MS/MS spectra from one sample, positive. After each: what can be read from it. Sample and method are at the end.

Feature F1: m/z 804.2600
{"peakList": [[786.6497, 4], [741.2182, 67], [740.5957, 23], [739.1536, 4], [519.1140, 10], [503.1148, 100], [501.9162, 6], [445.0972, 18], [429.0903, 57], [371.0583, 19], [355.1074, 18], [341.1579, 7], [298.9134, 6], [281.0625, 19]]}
Reads as siloxane background ion. This scan alone may not settle the call. Observed at 18.0 min.

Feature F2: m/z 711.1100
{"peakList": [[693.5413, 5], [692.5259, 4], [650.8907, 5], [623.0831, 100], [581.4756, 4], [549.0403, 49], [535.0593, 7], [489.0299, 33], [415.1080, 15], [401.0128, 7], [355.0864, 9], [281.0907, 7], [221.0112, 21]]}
Reads as siloxane background ion. This scan alone may not settle the call. Observed at 13.5 min.

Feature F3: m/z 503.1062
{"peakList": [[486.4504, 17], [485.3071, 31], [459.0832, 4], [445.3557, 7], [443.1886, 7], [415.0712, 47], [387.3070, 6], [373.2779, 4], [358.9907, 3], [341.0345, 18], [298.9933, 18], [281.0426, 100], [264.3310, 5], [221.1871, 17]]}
Reads as siloxane background ion. This scan alone may not settle the call. Observed at 14.3 min.

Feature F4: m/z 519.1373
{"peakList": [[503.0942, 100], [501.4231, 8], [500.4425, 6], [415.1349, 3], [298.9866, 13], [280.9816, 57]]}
Reads as siloxane background ion. This scan alone may not settle the call. Observed at 14.2 min.

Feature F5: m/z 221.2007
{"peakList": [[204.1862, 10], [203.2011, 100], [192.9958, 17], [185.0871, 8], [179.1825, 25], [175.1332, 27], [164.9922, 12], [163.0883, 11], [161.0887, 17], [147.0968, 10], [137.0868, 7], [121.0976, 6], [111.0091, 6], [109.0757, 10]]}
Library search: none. No confident formula. Low-mass fragments fit 109.0757 C6H9N2+. Observed at 9.2 min.

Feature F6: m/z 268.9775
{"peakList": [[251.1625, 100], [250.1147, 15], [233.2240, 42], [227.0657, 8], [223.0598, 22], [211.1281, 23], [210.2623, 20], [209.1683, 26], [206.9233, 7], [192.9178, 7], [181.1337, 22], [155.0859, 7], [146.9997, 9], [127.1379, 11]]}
Reads as inorganic or metal-containing ion. This scan alone may not settle the call. Observed at 20.2 min.

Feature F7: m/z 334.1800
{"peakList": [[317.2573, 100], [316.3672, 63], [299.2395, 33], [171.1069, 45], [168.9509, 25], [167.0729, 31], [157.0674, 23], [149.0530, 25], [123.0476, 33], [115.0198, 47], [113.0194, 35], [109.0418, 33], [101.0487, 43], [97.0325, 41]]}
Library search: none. No confident formula. Observed at 7.8 min.

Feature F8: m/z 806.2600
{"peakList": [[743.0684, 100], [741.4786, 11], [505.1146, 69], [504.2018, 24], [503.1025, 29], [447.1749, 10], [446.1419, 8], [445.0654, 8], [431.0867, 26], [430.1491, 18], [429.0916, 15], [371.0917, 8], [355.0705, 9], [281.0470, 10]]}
Reads as siloxane background ion. This scan alone may not settle the call. Observed at 17.9 min.

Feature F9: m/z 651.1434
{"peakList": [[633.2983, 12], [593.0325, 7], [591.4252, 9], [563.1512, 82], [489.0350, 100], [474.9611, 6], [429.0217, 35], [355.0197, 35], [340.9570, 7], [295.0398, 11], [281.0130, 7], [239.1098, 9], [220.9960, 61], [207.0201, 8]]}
Reads as siloxane background ion. This scan alone may not settle the call. Observed at 17.2 min.

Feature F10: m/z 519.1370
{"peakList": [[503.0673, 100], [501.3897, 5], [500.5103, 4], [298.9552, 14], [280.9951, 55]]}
Reads as siloxane background ion. This scan alone may not settle the call. Observed at 11.0 min.

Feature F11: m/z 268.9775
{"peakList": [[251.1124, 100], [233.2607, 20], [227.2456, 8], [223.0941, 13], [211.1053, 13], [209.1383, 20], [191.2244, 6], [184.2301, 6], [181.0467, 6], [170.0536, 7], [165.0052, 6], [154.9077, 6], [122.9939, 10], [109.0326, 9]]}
Reads as inorganic or metal-containing ion. This scan alone may not settle the call. Observed at 10.1 min.

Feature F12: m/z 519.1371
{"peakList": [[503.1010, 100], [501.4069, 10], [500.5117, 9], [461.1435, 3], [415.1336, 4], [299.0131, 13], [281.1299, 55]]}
Reads as siloxane background ion. This scan alone may not settle the call. Observed at 12.0 min.

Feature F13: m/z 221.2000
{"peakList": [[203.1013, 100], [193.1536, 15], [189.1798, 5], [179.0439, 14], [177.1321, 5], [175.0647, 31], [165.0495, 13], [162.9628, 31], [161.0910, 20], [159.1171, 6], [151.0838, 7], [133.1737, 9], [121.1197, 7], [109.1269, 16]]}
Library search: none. No confident formula. Observed at 5.6 min.

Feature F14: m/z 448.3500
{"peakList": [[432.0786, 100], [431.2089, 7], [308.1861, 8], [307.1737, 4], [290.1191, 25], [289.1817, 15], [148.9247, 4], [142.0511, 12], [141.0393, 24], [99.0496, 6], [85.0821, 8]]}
Best ion formula, uncertain: C28H47O4+. What was isolated is the M+1 isotope of that ion. Observed at 16.2 min.

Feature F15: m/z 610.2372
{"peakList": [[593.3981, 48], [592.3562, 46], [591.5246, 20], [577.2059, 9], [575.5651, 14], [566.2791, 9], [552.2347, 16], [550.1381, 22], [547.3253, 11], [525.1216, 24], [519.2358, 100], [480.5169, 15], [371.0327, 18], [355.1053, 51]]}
Reads as siloxane background ion. This scan alone may not settle the call. Observed at 14.4 min.

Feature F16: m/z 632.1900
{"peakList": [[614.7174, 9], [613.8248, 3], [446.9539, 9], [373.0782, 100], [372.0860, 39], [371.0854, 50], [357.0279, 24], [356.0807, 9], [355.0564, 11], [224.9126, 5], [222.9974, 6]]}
Reads as siloxane background ion. This scan alone may not settle the call. Observed at 13.1 min.

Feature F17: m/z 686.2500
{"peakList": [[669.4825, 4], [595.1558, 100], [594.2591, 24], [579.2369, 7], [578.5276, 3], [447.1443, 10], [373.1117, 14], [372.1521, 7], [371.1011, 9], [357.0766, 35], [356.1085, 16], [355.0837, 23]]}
Reads as siloxane background ion. This scan alone may not settle the call. Observed at 16.3 min.

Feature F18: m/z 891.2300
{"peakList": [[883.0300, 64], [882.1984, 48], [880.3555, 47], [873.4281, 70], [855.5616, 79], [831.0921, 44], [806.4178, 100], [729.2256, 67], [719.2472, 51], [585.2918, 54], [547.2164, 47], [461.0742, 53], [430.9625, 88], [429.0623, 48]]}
Best ion formula, uncertain: C42H44NaO20+. Much of the strong signal is not assigned to this ion. Observed at 17.3 min.

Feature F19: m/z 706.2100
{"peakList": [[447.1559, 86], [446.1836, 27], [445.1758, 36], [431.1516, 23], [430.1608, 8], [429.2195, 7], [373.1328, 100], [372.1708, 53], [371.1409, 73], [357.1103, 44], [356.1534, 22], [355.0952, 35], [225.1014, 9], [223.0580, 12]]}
Reads as siloxane background ion. This scan alone may not settle the call. Observed at 15.1 min.

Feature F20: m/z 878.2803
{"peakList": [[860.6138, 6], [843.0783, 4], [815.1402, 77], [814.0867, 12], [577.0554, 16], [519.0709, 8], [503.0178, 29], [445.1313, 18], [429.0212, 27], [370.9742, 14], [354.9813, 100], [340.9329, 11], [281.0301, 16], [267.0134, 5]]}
Reads as siloxane background ion. This scan alone may not settle the call. Observed at 19.6 min.

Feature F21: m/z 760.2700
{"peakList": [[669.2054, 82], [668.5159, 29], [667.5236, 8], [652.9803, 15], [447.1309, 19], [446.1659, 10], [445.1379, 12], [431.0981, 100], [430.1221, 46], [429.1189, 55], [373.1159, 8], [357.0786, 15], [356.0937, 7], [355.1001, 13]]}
Reads as siloxane background ion. This scan alone may not settle the call. Observed at 18.2 min.

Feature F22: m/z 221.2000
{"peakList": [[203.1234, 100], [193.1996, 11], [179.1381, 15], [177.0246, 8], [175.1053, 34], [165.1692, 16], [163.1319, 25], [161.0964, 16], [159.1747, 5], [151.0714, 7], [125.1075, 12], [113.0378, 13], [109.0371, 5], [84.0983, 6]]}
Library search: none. No confident formula. Low-mass fragments fit 125.1075 C7H13N2+. Observed at 2.9 min.

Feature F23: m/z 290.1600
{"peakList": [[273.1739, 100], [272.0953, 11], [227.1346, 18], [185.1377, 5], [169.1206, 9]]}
Ion formula C13H24NO6+; adduct and structure open. This scan alone may not settle the call. Much of the strong signal is not assigned to this ion. Observed at 9.1 min.

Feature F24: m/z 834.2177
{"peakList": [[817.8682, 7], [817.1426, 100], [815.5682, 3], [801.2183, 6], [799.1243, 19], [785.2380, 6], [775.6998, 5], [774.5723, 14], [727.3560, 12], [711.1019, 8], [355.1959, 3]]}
Reads as siloxane background ion. This scan alone may not settle the call. Observed at 20.3 min.

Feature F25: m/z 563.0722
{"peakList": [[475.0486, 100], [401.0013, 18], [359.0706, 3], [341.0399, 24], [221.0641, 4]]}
Reads as siloxane background ion. This scan alone may not settle the call. Observed at 17.1 min.

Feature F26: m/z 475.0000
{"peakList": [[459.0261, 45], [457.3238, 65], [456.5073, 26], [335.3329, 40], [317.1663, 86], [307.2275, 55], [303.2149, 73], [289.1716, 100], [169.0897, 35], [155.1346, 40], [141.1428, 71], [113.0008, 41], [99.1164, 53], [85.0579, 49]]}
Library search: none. No confident formula. Low-mass fragments fit 99.1164 C7H15+. Observed at 17.1 min.

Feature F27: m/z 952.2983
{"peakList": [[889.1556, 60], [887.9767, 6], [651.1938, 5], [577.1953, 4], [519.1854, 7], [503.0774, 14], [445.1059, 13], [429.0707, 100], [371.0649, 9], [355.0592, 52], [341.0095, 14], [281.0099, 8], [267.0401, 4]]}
Reads as siloxane background ion. This scan alone may not settle the call. Observed at 20.9 min.

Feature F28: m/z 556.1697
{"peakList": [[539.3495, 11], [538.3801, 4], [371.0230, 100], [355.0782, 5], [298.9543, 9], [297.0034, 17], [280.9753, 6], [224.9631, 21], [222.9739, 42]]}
Reads as siloxane background ion. This scan alone may not settle the call. Observed at 11.1 min.

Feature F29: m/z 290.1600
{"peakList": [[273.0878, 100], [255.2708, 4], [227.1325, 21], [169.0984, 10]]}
Ion formula C13H24NO6+; adduct and structure open. This scan alone may not settle the call. Much of the strong signal is not assigned to this ion. Observed at 10.8 min.

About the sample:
MS platform: LTQ Velos ETD
Run type: blank
Method: LC-MS/MS lipidomics, positive mode
Title: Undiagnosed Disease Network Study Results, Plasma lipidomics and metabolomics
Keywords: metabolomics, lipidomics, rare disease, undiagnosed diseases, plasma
